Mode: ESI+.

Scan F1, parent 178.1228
55.935 (1.82)
58.066 (18.43) C3H8N+
73.029 (3.87)
91.054 (10.68) C7H7+
119.049 (44.41) C8H7O+
120.053 (3.60)
128.951 (5.73)
135.945 (2.59)
146.961 (3.87)
149.012 (5.83)
178.123 (100.00) precursor
-> Ion C11H16NO+, likely [M]+ of C11H16NO; structure open. tR 76 s.
Structure candidates for C11H16NO [M]+, most likely first: trimethyl(phenacyl)azanium, C[N+](C)(C)CC(=O)c1ccccc1: 52% | not listed: 48%

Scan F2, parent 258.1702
58.066 (69.38) C3H8N+
67.928 (4.14)
81.070 (7.57) C6H9+
84.960 (5.44)
123.117 (32.81) C9H15+
140.068 (45.70)
216.950 (5.36)
217.960 (6.03)
234.952 (9.84)
258.170 (100.00) precursor
-> Ion C13H24NO4+, likely [M+H]+ of C13H23NO4; structure open. tR 62 s.
Structure candidates for C13H23NO4 [M+H]+, most likely first: 4-oxo-4-(2,2,6,6-tetramethylpiperidin-4-yl)oxybutanoic acid, CC1(C)CC(OC(=O)CCC(=O)O)CC(C)(C)N1: 45% | COC(=O)CC(=O)OC1CC(C)(C)NC(C)(C)C1: 8% | not listed: 47%

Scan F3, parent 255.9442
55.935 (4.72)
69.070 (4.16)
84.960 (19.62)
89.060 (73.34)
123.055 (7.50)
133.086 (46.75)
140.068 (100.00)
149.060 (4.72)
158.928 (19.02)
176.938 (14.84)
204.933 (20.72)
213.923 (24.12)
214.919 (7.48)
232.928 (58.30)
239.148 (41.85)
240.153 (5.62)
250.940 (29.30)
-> Reads as inorganic or metal-containing ion. This scan alone may not settle the call. tR 77 s.

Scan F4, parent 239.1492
59.050 (11.57) C3H7O+
73.029 (10.82) C3H5O2+
89.060 (100.00) C4H9O2+
90.063 (4.70)
105.034 (25.20) C7H5O+
107.070 (4.93) C4H11O3+
133.086 (40.94) C6H13O3+
163.076 (24.73)
195.123 (24.19) C8H19O5+
239.149 (6.14) precursor
-> Likely pentaethylene glycol, OCCOCCOCCOCCOCCO or a close isomer (C10H22O6, [M+H]+). Class: Organooxygen compounds. tR 64 s.
Structure candidates for C10H22O6 [M+H]+, most likely first: pentaethylene glycol, OCCOCCOCCOCCOCCO: 46% | not listed: 54%

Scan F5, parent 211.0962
87.044 (7.39) C4H7O2+
89.060 (4.44) C4H9O2+
105.034 (57.71) C7H5O+
149.060 (100.00) C9H9O2+
150.063 (11.88)
-> Tentatively 2-(2-Hydroxyethoxy)ethyl benzoate, O=C(OCCOCCO)c1ccccc1 or a related isomer (C11H14O4, [M+H]+). Class: Benzene and substituted derivatives. tR 61 s.
Structure candidates for C11H14O4 [M+H]+, most likely first: 2-(2-Hydroxyethoxy)ethyl benzoate, O=C(OCCOCCO)c1ccccc1: 44% | not listed: 56%

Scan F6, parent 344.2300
65.077 (4.28)
89.060 (66.21) C4H9O2+
105.034 (72.31) C7H5O+
106.037 (5.33)
133.086 (37.74) C6H13O3+
153.920 (4.21)
163.076 (100.00) C10H11O2+
164.079 (17.80)
177.113 (5.00) C8H17O4+
220.918 (5.44)
224.949 (4.18)
232.928 (8.13)
327.202 (20.32) C14H31O8+
-> Likely heptaethylene glycol, OCCOCCOCCOCCOCCOCCOCCO (C14H30O8, [M+NH4]+). Class: Organooxygen compounds. tR 61 s.
Structure candidates for C14H30O8 [M+NH4]+, most likely first: heptaethylene glycol, OCCOCCOCCOCCOCCOCCOCCO: 88% | not listed: 12%

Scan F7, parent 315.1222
105.034 (16.38) C7H5O+ benzoyl
149.060 (100.00) C9H9O2+
150.063 (10.01)
-> Likely Diethylene glycol dibenzoate, O=C(OCCOCCOC(=O)c1ccccc1)c1ccccc1 (C18H18O5, [M+H]+). tR 65 s.
Structure candidates for C18H18O5 [M+H]+, most likely first: Diethylene glycol dibenzoate, O=C(OCCOCCOC(=O)c1ccccc1)c1ccccc1: 84% | not listed: 16%

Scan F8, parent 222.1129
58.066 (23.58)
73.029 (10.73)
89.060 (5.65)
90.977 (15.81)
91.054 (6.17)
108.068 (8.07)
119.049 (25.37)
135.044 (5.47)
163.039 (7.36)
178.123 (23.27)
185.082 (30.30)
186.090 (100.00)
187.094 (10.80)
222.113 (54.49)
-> Ion formula probably C12H16NO3+. tR 69 s.

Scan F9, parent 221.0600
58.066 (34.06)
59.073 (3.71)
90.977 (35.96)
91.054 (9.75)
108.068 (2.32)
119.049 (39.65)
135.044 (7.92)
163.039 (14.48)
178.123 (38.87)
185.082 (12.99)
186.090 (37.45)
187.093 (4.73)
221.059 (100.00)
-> Ion formula C10H10ClN4+; adduct and structure open. This scan alone may not settle the call. tR 72 s.

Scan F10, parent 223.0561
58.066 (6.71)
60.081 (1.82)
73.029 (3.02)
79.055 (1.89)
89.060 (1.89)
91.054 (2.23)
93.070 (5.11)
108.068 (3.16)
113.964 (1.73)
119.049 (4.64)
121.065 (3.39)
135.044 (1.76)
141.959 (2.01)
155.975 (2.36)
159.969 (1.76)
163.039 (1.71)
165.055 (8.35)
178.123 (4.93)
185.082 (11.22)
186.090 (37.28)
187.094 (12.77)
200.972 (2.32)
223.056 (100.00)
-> Ion formula probably C10H10ClN4+. The selected precursor is its M+2 isotope peak. tR 61 s.

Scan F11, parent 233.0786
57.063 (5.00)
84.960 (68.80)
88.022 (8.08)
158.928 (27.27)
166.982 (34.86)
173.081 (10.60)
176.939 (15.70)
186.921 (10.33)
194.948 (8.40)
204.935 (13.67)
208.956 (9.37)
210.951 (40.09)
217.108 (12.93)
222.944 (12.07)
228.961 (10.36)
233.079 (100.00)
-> Ion formula C11H14NaO4+; adduct and structure open. Another ion of the same compound would help confirm this. Some main peaks are unassigned, so the spectrum may be mixed. tR 70 s.

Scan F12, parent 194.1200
58.066 (16.09) C3H8N+
87.044 (2.42) C4H7O2+
89.060 (33.86)
131.001 (2.21)
133.086 (8.90)
135.044 (48.66) C8H7O2+
136.047 (4.50)
149.012 (7.54)
164.985 (2.60)
167.023 (2.04)
170.973 (2.07)
177.007 (3.38)
194.118 (100.00) precursor
-> Ion C11H16NO2+, likely [M+H]+ of C11H15NO2; structure open. tR 75 s.
Structure candidates for C11H15NO2 [M+H]+, most likely first: Butyl 4-aminobenzoate, CCCCOC(=O)c1ccc(N)cc1: 20% | pentyl pyridine-4-carboxylate, CCCCCOC(=O)c1ccncc1: 4% | not listed: 76%

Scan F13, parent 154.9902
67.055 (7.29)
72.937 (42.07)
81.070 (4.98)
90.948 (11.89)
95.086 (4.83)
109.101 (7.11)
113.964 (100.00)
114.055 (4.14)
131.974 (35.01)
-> Reads as inorganic or metal-containing ion. tR 60 s.

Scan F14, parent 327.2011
73.029 (10.66) C3H5O2+
89.060 (100.00) C4H9O2+
90.063 (5.20)
133.086 (59.52) C6H13O3+
177.112 (13.95) C8H17O4+
283.176 (22.64) C12H27O7+
-> Tentatively heptaethylene glycol, OCCOCCOCCOCCOCCOCCOCCO (C14H30O8, [M+H]+). Class: Organooxygen compounds. tR 74 s.
Structure candidates for C14H30O8 [M+H]+, most likely first: heptaethylene glycol, OCCOCCOCCOCCOCCOCCOCCO: 59% | not listed: 41%

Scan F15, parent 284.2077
73.029 (8.74) C3H5O2+
89.060 (100.00) C4H9O2+
133.086 (56.93) C6H13O3+
177.113 (4.67)
239.149 (48.46) C10H23O6+
-> Tentatively 3,6,9,12,15-Pentaoxaheptadecan-1-ol, CCOCCOCCOCCOCCOCCO (C12H26O6, [M+NH4]+). Class: Organooxygen compounds. tR 73 s.
Structure candidates for C12H26O6 [M+NH4]+, most likely first: 3,6,9,12,15-Pentaoxaheptadecan-1-ol, CCOCCOCCOCCOCCOCCO: 54% | not listed: 46%

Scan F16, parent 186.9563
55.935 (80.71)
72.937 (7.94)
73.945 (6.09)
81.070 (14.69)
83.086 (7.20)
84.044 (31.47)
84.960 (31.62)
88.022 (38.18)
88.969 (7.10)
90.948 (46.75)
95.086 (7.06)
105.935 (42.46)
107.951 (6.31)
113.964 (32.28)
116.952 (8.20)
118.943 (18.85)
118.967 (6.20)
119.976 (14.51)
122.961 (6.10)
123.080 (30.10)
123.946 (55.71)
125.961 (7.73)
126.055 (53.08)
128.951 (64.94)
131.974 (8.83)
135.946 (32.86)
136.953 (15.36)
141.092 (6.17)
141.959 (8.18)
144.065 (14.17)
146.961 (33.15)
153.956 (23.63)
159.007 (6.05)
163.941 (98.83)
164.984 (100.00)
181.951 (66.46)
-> Reads as inorganic or metal-containing ion. tR 77 s.

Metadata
MS platform: Q Exactive
Study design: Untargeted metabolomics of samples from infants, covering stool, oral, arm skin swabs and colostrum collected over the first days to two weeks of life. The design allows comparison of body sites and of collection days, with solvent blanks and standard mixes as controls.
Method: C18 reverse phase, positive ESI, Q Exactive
Run type: blank
MassIVE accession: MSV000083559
